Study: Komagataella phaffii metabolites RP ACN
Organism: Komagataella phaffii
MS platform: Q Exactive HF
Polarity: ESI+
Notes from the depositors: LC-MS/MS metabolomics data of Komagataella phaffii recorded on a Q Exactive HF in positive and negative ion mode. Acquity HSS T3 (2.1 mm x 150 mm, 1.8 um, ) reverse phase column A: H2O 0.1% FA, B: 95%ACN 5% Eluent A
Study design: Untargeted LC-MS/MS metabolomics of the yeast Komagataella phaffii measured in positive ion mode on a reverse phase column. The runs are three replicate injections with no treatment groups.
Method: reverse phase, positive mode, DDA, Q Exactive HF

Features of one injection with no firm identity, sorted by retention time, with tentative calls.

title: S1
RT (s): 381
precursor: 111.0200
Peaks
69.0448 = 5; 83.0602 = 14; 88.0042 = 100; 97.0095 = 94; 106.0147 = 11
No confident formula. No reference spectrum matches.

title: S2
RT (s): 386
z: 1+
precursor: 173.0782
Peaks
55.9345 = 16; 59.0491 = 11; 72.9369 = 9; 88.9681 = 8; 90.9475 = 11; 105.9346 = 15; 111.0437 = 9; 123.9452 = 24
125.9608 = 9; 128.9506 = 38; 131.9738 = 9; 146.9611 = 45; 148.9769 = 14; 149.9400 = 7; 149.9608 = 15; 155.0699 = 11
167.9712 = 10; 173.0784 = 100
Fragments with one fitting formula: 59.0491 C3H7O+. No confident formula. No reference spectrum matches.

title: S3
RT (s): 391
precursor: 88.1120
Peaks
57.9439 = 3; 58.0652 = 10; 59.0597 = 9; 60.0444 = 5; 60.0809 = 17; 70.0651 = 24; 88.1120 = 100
Ion C5H14N+, likely [M+H]+ of C5H13N; structure open.

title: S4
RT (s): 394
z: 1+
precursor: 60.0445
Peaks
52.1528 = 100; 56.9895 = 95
The ion is C2H6NO+. May be an in-source fragment. Some main peaks are unassigned, so the spectrum may be mixed.

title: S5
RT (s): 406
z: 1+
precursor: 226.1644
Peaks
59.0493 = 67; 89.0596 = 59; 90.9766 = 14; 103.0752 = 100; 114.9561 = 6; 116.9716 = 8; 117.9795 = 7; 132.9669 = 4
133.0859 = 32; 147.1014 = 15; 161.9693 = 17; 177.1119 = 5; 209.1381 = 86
Likely COCCOCCOCCOCCO (C9H20O5, [M+NH4]+).
Peak formulas, by exact mass: 59.0493: C3H7O+; 89.0596: C4H9O2+; 103.0752: C5H11O2+ (piece *CCOCCOC); 133.0859: C6H13O3+ (loss of C3H11NO2); 147.1014: C7H15O3+ (piece *CCOCCOCCOC); 177.1119: C8H17O4+ (loss of CH7NO); 209.1381: C9H21O5+ (loss of NH3)
Structure candidates for C9H20O5 [M+NH4]+, most likely first: COCCOCCOCCOCCO: 78%; other: 22%

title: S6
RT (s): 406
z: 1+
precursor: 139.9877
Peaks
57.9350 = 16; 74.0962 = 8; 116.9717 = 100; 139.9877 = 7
Likely inorganic or metal-containing ion.

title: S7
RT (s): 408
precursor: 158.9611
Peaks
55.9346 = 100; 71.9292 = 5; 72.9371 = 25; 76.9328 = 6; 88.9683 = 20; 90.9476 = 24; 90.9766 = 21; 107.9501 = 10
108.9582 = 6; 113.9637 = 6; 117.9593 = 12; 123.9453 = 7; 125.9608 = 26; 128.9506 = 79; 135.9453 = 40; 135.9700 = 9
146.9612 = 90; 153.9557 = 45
Likely inorganic or metal-containing ion.

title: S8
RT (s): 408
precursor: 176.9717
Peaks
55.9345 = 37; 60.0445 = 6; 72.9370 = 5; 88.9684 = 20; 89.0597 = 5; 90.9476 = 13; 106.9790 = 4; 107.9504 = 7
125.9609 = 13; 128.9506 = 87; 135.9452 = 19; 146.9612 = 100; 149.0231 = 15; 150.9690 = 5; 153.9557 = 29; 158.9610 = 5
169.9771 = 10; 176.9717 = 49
Likely inorganic or metal-containing ion.

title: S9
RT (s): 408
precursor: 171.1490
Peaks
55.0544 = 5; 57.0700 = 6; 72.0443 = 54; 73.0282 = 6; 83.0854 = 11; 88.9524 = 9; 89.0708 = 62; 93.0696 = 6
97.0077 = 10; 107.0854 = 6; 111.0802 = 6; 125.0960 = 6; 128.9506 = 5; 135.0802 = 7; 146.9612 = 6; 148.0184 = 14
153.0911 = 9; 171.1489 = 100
Ion C9H19N2O+, likely [M+H]+ of C9H18N2O; structure open.
Peak formulas, by exact mass: 55.0544: C4H7+; 57.0700: C4H9+; 72.0443: C3H6NO+ (loss of C6H13N); 83.0854: C6H11+ (loss of C3H8N2O); 89.0708: C3H9N2O+ (loss of C6H10); 93.0696: C7H9+ (loss of C2H10N2O); 107.0854: C8H11+ (loss of CH8N2O); 111.0802: C7H11O+ (loss of C2H8N2); 125.0960: C8H13O+ (loss of CH6N2); 171.1489: C9H19N2O+ precursor
Structure candidates for C9H18N2O [M+H]+, most likely first: 3-Cyclohexyl-1,1-dimethylurea, CN(C)C(=O)NC1CCCCC1: 32%; other: 68%

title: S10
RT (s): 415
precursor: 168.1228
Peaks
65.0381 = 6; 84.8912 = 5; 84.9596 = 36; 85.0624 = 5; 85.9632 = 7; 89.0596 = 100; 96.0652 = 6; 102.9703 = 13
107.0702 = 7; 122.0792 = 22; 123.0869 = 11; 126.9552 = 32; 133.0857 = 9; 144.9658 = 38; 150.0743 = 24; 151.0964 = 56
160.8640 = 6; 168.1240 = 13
Tentatively Triethylene glycol, OCCOCCOCCO (C6H14O4, [M+NH4]+).

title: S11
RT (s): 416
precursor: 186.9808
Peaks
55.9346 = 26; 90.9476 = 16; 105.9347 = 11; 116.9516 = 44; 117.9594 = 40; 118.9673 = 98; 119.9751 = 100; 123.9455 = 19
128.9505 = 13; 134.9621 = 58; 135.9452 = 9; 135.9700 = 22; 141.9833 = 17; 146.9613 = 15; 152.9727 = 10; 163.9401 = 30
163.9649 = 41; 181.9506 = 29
Likely inorganic or metal-containing ion.

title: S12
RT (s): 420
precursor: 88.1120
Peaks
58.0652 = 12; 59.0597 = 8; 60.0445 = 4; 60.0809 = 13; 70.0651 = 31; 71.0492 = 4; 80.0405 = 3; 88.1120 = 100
Ion C5H14N+, likely [M+H]+ of C5H13N; structure open.

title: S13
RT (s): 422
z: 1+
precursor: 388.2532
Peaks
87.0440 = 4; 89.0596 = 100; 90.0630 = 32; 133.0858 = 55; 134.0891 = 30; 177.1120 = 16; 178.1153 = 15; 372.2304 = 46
Likely Octaethylene glycol, OCCOCCOCCOCCOCCOCCOCCOCCO (C16H34O9, [M+NH4]+). Likely class: Organooxygen compounds.
Peak formulas, by exact mass: 87.0440: C4H7O2+; 89.0596: C4H9O2+ (piece *CCOCCO); 133.0858: C6H13O3+ (piece *CCOCCOCCO); 177.1120: C8H17O4+ (piece *CCOCCOCCOCCO)
Structure candidates for C16H34O9 [M+NH4]+, most likely first: Octaethylene glycol, OCCOCCOCCOCCOCCOCCOCCOCCO: 79%; other: 21%

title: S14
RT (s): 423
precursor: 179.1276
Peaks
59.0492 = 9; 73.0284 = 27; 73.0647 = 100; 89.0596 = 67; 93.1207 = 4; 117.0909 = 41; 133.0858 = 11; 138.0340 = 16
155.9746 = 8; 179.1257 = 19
Tentatively 2-[2-(2-Ethoxyethoxy)ethoxy]ethanol, CCOCCOCCOCCO (C8H18O4, [M+H]+). Likely class: Organooxygen compounds.
Peak formulas, by exact mass: 59.0492: C3H7O+; 73.0284: C3H5O2+; 73.0647: C4H9O+; 89.0596: C4H9O2+ (loss of C4H10O2); 117.0909: C6H13O2+ (loss of C2H6O2); 133.0858: C6H13O3+ (loss of C2H6O); 179.1257: C8H19O4+ precursor
Structure candidates for C8H18O4 [M+H]+, most likely first: 2-[2-(2-Ethoxyethoxy)ethoxy]ethanol, CCOCCOCCOCCO: 60%; other: 40%

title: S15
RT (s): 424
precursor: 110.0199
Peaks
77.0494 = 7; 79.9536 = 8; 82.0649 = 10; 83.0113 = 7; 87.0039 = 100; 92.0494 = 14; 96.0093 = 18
No confident formula. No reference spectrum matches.

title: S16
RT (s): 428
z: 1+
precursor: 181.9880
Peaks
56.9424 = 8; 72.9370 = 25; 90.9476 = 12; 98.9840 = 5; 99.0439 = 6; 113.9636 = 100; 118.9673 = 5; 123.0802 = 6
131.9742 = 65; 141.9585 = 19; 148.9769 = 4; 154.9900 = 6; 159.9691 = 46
Likely inorganic or metal-containing ion.

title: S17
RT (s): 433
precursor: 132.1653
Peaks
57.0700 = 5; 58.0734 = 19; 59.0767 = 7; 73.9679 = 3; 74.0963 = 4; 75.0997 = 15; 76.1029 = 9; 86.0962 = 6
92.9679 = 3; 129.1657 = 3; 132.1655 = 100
Tentative composition C8H20N+. What was isolated is the M+2 isotope of that ion.

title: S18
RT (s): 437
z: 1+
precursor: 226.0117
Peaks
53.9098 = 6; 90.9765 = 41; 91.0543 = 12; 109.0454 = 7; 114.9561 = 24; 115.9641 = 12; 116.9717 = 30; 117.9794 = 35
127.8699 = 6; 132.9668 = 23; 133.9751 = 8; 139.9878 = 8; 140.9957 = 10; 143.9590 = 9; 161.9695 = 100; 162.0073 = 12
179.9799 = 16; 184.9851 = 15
Likely inorganic or metal-containing ion.

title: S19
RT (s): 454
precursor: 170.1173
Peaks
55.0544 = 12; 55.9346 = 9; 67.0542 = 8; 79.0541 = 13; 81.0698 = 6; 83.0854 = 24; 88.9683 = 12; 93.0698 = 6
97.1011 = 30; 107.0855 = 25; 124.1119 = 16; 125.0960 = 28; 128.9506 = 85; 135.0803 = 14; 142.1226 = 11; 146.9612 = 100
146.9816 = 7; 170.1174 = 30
The ion is C9H16NO2+.

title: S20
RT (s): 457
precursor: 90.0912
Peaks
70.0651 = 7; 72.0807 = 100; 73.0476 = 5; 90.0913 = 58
Tentatively Dimethylethanolamine, CN(C)CCO (C4H11NO, [M+H]+). Likely class: Organonitrogen compounds.
Peak formulas, by exact mass: 72.0807: C4H10N+ (loss of H2O); 90.0913: C4H12NO+ precursor
Structure candidates for C4H11NO [M+H]+, most likely first: Dimethylethanolamine, CN(C)CCO: 64%; other: 36%

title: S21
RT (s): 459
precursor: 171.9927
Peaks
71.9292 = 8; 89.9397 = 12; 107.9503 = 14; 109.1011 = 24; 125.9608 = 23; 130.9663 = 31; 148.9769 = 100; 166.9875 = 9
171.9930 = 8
Likely inorganic or metal-containing ion.

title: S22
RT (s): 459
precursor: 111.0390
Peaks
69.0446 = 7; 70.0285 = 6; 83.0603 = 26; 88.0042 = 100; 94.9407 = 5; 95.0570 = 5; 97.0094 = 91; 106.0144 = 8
No confident formula. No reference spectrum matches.

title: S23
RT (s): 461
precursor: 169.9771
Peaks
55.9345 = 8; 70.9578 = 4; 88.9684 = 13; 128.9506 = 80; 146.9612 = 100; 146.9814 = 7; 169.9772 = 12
Likely inorganic or metal-containing ion.

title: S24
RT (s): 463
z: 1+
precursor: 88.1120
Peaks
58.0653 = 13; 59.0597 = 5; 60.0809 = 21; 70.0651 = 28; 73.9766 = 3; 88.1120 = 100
Ion C5H14N+, likely [M+H]+ of C5H13N; structure open. Likely class: Organonitrogen compounds.
Peak formulas, by exact mass: 58.0653: C3H8N+ (loss of C2H6); 60.0809: C3H10N+ (loss of C2H4); 88.1120: C5H14N+ precursor
Structure candidates for C5H13N [M+H]+, most likely first: N-ethylpropan-1-amine, CCCNCC: 6%; N-ethylpropan-2-amine, CCNC(C)C: 6%; Isoamylamine, CC(C)CCN: 6%; Pentylamine, CCCCCN: 5%; N,N-dimethylpropan-1-amine, CCCN(C)C: 4%; other: 73%

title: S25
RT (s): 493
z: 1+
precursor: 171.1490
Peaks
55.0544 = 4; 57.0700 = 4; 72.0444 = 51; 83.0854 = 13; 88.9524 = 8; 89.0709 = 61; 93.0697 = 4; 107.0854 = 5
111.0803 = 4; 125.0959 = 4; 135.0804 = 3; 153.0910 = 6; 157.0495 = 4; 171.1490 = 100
Tentatively 3-Cyclohexyl-1,1-dimethylurea, CN(C)C(=O)NC1CCCCC1 (C9H18N2O, [M+H]+).
Peak formulas, by exact mass: 55.0544: C4H7+; 57.0700: C4H9+; 72.0444: C3H6NO+ (loss of C6H13N); 83.0854: C6H11+ (loss of C3H8N2O); 89.0709: C3H9N2O+ (loss of C6H10); 93.0697: C7H9+ (loss of C2H10N2O); 107.0854: C8H11+ (loss of CH8N2O); 111.0803: C7H11O+ (loss of C2H8N2); 125.0959: C8H13O+ (loss of CH6N2); 171.1490: C9H19N2O+ precursor
Structure candidates for C9H18N2O [M+H]+, most likely first: 3-Cyclohexyl-1,1-dimethylurea, CN(C)C(=O)NC1CCCCC1: 54%; other: 46%
